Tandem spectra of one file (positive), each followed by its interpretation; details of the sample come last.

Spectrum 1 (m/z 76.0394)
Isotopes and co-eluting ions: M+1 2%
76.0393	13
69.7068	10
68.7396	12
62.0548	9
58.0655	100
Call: Composition C2H6NO2+; not identified further. This scan alone may not settle the call. Much of the strong signal is not assigned to this ion. Retention 18.2 min. Energy setting: 53.

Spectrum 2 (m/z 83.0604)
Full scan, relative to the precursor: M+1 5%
68.2925	32
67.1839	34
57.9342	31
56.0499	100	C3H6N+
Call: Ion formula probably C4H7N2+. Retention 18.2 min. Energy setting: 53.
Chance of each structure for C4H6N2 [M+H]+: Fomepizole, Cc1cn[nH]c1, p=21%; 1-Methylimidazole, Cn1ccnc1, p=6%; other, p=73%

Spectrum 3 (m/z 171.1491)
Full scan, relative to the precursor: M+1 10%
171.1495	74	precursor
130.1607	16
99.0920	23	C5H11N2+
92.0043	42
89.0712	48	C3H9N2O+
83.0859	22	C6H11+
72.0445	100	C3H6NO+
55.0547	30	C4H7+
Call: Tentatively 3-Cyclohexyl-1,1-dimethylurea, CN(C)C(=O)NC1CCCCC1 (C9H18N2O, [M+H]+). Retention 18.1 min. Energy setting: 53.
Chance of each structure for C9H18N2O [M+H]+: 3-Cyclohexyl-1,1-dimethylurea, CN(C)C(=O)NC1CCCCC1, p=57%; N,N,4,4,6-pentamethyl-5,6-dihydro-1,3-oxazin-2-amine, CC1CC(C)(C)N=C(N(C)C)O1, p=10%; other, p=33%

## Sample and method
Species: Mus musculus
Instrument: Thermo Q Exactive Orbitrap
Material: duodenum intestinal content
Time: 4 h after injection
Dose: 3 µg per mouse
Treatment: intracerebroventricular leptin
Sample metadata: sample source: Intestinal content; treatment group: Leptin
Title: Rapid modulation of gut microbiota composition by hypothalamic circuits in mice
